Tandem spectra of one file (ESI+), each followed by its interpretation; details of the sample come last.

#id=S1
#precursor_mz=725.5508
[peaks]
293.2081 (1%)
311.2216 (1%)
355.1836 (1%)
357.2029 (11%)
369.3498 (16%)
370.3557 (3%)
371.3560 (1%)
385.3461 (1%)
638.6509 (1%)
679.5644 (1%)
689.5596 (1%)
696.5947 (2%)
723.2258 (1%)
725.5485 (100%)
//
[M+Na]+ of C47H74O4; best candidate, uncertain: CCCCCC(O)C=CC1C(=O)C=CC1CC=CCCCC(=O)OC1CCC2(C)C(=CCC3C2CCC2(C)C(C(C)CCCC(C)C)CCC32)C1. (p = 0.67). Elutes at 8.9 min.
Peaks:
- 293.2081 C16H30NaO3+
- 311.2216 C18H31O4+
- 725.5485 C47H74NaO4+ precursor
Candidates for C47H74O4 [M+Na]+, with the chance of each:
- CCCCCC(O)C=CC1C(=O)C=CC1CC=CCCCC(=O)OC1CCC2(C)C(=CCC3C2CCC2(C)C(C(C)CCCC(C)C)CCC32)C1: 0.67
- none of these: 0.33

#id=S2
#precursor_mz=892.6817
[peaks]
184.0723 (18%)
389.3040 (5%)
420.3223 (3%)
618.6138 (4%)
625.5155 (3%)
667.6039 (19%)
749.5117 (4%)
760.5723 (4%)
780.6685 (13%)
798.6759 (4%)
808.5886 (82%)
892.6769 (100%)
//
Tentative composition C52H95NO8P+. (p = 0.64). Elutes at 8.2 min.
Peaks:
- 184.0723 C5H15NO4P+
- 389.3040 C25H41O3+
- 667.6039 C45H79O3+
- 749.5117 C43H74O8P+ loss of C9H21N
- 808.5886 C46H83NO8P+ loss of C6H12
- 892.6769 C52H95NO8P+ precursor

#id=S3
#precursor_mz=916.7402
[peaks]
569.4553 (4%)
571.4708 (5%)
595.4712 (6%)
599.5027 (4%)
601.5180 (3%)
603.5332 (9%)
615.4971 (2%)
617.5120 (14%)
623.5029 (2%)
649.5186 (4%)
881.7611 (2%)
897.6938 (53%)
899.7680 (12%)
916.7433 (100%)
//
Tentative composition C59H98NO6+. Elutes at 9.8 min.

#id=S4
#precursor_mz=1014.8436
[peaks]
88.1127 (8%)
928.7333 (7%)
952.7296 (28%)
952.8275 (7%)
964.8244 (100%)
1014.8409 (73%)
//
Tentative composition C66H112NO6+. This scan alone may not settle the call. Elutes at 10.0 min.

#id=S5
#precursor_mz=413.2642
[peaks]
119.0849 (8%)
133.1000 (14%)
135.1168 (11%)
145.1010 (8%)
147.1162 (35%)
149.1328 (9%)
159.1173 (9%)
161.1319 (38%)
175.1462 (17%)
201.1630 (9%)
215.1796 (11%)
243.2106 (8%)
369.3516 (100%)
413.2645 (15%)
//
Ion C24H38NaO4+, likely [M+Na]+ of C24H38O4; structure open. (p = 0.74). Elutes at 11.0 min.
Peaks:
- 119.0849 C9H11+
- 133.1000 C10H13+
- 135.1168 C10H15+
- 145.1010 C11H13+
- 147.1162 C11H15+
- 149.1328 C11H17+
- 159.1173 C12H15+
- 161.1319 C12H17+
- 201.1630 C15H21+
- 215.1796 C16H23+ loss of C8H15NaO4
- 243.2106 C18H27+ loss of C6H11NaO4
- 413.2645 C24H38NaO4+ precursor

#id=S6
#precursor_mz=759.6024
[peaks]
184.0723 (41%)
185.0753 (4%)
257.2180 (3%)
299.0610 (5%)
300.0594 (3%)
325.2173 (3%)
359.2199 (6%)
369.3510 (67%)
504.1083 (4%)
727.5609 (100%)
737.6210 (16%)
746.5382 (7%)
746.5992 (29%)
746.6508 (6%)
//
Tentative composition C42H84N2O7P+. Elutes at 8.8 min.

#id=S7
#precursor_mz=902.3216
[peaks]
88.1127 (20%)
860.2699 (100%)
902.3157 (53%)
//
Precursor loses C3H6 to 860.2699. Fragments with one fitting formula: 88.1127 C5H14N+. Formula: undetermined. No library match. Elutes at 9.0 min.

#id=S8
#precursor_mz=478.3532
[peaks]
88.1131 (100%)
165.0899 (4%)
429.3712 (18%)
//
Fragments with one fitting formula: 88.1131 C5H14N+. Tentative formulas, best first: C28H48NO5+ (75% of fragment height). The first would be C28H47NO5 as [M+H]+. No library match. Elutes at 9.8 min.

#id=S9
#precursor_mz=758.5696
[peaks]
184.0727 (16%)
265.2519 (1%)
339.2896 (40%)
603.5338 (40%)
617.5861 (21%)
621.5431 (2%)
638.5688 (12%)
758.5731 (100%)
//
Likely the lipid PC 34:2 (C42H80NO8P, [M+H]+). This scan alone may not settle the call. (p = 0.79). Elutes at 8.1 min.
Peaks:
- 184.0727 C5H15NO4P+
- 339.2896 C21H39O3+
- 603.5338 C39H71O4+ loss of C3H10NO4P
- 617.5861 C41H77O3+ loss of CH4NO5P
- 621.5431 C39H73O5+ loss of C3H8NO3P
- 638.5688 C39H76NO5+ loss of C3H5O3P
- 758.5731 C42H81NO8P+ precursor

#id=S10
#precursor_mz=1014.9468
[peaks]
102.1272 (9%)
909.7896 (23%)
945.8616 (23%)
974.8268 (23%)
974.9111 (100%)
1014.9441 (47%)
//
Tentative composition C65H124NO6+. (p = 0.72). Elutes at 10.9 min.
Peaks:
- 974.9111 C62H120NO6+ loss of C3H4
- 1014.9441 C65H124NO6+ precursor

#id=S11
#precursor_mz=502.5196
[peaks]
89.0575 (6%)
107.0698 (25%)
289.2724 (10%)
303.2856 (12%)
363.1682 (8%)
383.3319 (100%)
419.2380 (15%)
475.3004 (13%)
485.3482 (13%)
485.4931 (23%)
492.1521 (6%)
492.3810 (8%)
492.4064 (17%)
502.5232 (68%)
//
Precursor loses NH3 to 485.4931. Fragments with one fitting formula: 107.0698 C4H11O3+. Formula: undetermined. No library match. Elutes at 8.4 min.

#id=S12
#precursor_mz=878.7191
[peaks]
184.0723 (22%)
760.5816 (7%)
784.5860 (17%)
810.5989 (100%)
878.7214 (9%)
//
Tentative composition C56H96NO6+. This scan alone may not settle the call. Much of the strong signal is not assigned to this ion. Elutes at 9.6 min.

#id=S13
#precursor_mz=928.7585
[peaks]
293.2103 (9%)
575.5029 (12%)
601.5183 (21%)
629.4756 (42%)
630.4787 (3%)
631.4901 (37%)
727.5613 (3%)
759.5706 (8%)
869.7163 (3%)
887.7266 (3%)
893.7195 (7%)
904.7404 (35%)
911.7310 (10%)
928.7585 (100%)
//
Ion C57H102NO8+, likely [M+NH4]+ of C57H98O8; structure open. Class: Glycerolipids. (p = 0.89). Elutes at 8.8 min.
Peaks:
- 293.2103 C18H29O3+
- 575.5029 C37H67O4+
- 601.5183 C39H69O4+
- 629.4756 C39H65O6+
- 631.4901 C39H67O6+
- 759.5706 C46H79O8+ loss of C11H23N
- 869.7163 C55H97O7+ loss of C2H5NO
- 887.7266 C55H99O8+ loss of C2H3N
- 893.7195 C57H97O7+ loss of H2O + NH3
- 911.7310 C57H99O8+ loss of NH3
- 928.7585 C57H102NO8+ precursor

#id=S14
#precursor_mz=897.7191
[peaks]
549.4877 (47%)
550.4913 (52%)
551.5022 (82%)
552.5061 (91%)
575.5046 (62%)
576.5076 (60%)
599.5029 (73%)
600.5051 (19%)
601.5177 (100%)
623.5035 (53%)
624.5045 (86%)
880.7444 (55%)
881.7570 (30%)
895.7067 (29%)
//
Tentative composition C56H97O8+. (p = 0.55). Elutes at 10.3 min.
Peaks:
- 549.4877 C35H65O4+
- 551.5022 C35H67O4+
- 575.5046 C37H67O4+
- 576.5076 C37H68O4+•
- 599.5029 C39H67O4+
- 601.5177 C39H69O4+
- 623.5035 C41H67O4+

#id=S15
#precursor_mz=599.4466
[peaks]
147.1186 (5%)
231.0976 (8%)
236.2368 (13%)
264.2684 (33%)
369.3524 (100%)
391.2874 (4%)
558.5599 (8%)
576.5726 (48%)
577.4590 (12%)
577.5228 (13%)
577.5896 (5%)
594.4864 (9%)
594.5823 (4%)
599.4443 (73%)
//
Tentative composition C39H60NaO3+. Another ion of the same compound would help confirm this. Elutes at 8.1 min.

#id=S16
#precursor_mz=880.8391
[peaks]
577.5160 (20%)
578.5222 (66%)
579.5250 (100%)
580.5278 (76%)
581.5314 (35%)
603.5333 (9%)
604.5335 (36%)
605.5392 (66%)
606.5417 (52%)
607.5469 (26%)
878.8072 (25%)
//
Formula: undetermined. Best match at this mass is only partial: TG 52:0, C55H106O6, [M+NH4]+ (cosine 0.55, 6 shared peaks). Elutes at 10.7 min.

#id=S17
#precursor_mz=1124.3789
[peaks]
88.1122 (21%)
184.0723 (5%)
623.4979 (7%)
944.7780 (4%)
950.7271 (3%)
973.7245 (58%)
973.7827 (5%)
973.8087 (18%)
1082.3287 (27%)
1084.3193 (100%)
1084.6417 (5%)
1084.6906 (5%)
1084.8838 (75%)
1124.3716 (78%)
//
Precursor loses C3H6 to 1082.3287. Fragments with one fitting formula: 88.1122 C5H14N+. Formula: undetermined. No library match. Elutes at 10.0 min.

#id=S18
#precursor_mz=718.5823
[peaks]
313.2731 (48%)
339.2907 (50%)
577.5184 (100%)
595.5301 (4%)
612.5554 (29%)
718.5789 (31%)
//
Tentative formulas, best first: C40H80NO9+ (89% of fragment height). The first would be C40H79NO9 as [M+H]+. Under C40H80NO9+: fragments: 612.5554 C37H74NO5+, 577.5184 C37H69O4+, 339.2907 C21H39O3+, 313.2731 C19H37O3+. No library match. Elutes at 8.0 min.

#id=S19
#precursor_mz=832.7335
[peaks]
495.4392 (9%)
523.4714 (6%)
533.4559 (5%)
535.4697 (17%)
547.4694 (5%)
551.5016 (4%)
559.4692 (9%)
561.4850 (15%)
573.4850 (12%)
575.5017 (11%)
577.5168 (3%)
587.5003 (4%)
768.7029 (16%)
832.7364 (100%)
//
Tentative composition C52H98NO6+. Class: Glycerolipids. (p = 0.83). Elutes at 10.1 min.
Peaks:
- 495.4392 C31H59O4+
- 523.4714 C33H63O4+
- 533.4559 C34H61O4+
- 535.4697 C34H63O4+
- 547.4694 C35H63O4+
- 551.5016 C35H67O4+
- 559.4692 C36H63O4+
- 561.4850 C36H65O4+
- 573.4850 C37H65O4+
- 575.5017 C37H67O4+
- 577.5168 C37H69O4+
- 587.5003 C38H67O4+
- 768.7029 C47H94NO6+ loss of C5H4
- 832.7364 C52H98NO6+ precursor

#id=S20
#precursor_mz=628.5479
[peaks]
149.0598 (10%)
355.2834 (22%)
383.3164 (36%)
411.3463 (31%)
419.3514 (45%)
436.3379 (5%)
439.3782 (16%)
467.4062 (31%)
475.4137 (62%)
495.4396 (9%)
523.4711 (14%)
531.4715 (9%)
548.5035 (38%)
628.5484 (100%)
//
Tentative composition C37H74NO6+. (p = 0.82). Elutes at 8.4 min.
Peaks:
- 149.0598 C9H9O2+
- 355.2834 C21H39O4+
- 383.3164 C23H43O4+
- 411.3463 C25H47O4+
- 439.3782 C27H51O4+ loss of C10H23NO2
- 467.4062 C29H55O4+ loss of C8H19NO2
- 495.4396 C31H59O4+ loss of C6H15NO2
- 523.4711 C33H63O4+ loss of C4H11NO2
- 548.5035 C35H66NO3+ loss of C2H8O3
- 628.5484 C37H74NO6+ precursor

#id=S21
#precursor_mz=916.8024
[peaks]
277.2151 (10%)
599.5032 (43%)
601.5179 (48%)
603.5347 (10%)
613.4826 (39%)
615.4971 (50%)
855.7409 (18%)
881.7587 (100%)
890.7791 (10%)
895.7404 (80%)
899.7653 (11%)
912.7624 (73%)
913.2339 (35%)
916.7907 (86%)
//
Tentative composition C57H106NO7+. Elutes at 9.3 min.
Peaks:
- 277.2151 C18H29O2+
- 599.5032 C39H67O4+
- 601.5179 C39H69O4+
- 603.5347 C39H71O4+
- 615.4971 C39H67O5+
- 855.7409 C55H99O6+ loss of C2H7NO
- 881.7587 C57H101O6+ loss of H2O + NH3
- 890.7791 C55H104NO7+ loss of C2H2
- 899.7653 C57H103O7+ loss of NH3
- 916.7907 C57H106NO7+ precursor

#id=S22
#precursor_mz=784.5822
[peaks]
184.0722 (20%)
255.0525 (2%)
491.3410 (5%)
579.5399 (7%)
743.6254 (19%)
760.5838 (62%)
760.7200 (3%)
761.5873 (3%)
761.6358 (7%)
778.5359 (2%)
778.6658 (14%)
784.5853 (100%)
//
Tentative composition C44H83NO8P+. Elutes at 9.6 min.

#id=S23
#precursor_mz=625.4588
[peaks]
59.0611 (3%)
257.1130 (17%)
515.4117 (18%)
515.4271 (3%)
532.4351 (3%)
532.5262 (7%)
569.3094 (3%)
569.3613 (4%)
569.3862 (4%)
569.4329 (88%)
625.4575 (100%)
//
Tentative formulas, best first: C38H61N2O5+ (67% of fragment height). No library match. Elutes at 8.3 min.

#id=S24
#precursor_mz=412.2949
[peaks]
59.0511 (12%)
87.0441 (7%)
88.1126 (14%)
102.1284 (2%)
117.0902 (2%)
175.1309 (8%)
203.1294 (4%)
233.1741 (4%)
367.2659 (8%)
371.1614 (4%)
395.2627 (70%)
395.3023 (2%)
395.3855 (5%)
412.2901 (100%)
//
Tentative composition C19H42NO8+. (p = 0.55). Elutes at 12.1 min.
Peaks:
- 87.0441 C4H7O2+
- 233.1741 C12H25O4+ loss of C7H17NO4
- 367.2659 C18H39O7+ loss of CH3NO
- 395.2627 C19H39O8+ loss of NH3
- 412.2901 C19H42NO8+ precursor

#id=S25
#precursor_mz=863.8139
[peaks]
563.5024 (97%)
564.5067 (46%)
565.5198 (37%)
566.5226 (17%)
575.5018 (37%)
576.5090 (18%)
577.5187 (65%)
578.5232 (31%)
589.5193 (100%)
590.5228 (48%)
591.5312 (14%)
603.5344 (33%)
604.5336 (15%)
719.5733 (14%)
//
Formula: undetermined. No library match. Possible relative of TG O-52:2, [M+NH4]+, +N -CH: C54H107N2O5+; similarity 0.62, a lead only. Elutes at 10.6 min.

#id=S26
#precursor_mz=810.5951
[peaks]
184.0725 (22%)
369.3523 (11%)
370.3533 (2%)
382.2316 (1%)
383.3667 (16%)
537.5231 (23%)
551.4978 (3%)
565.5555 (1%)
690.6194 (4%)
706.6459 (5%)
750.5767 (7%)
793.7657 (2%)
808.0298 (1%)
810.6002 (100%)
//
Tentatively the lipid PC 38:4 (C46H84NO8P, [M+H]+). This scan alone may not settle the call. (p = 0.52). Elutes at 11.0 min.
Peaks:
- 184.0725 C5H15NO4P+
- 369.3523 C27H45+
- 383.3667 C28H47+
- 537.5231 C35H69O3+
- 565.5555 C37H73O3+
- 750.5767 C44H81NO6P+ loss of C2H4O2
- 810.6002 C46H85NO8P+ precursor

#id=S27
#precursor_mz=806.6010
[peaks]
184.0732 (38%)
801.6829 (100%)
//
Tentative composition C47H85NO7P+. This scan alone may not settle the call. Much of the strong signal is not assigned to this ion. Elutes at 8.2 min.

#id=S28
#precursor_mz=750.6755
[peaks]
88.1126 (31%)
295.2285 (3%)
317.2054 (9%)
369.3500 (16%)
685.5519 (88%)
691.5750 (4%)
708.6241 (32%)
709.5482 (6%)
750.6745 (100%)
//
Precursor loses C3H6 to 708.6241. Fragments with one fitting formula: 88.1126 C5H14N+. Formula: undetermined. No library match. Elutes at 9.6 min.

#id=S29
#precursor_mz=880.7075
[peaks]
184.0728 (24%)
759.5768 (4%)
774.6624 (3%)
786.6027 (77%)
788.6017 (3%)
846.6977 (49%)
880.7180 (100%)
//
Tentative composition C52H99NO7P+. This scan alone may not settle the call. Much of the strong signal is not assigned to this ion. Elutes at 9.2 min.

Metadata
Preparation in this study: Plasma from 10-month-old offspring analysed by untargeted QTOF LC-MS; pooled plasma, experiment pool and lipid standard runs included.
Run type: pooled QC
Study: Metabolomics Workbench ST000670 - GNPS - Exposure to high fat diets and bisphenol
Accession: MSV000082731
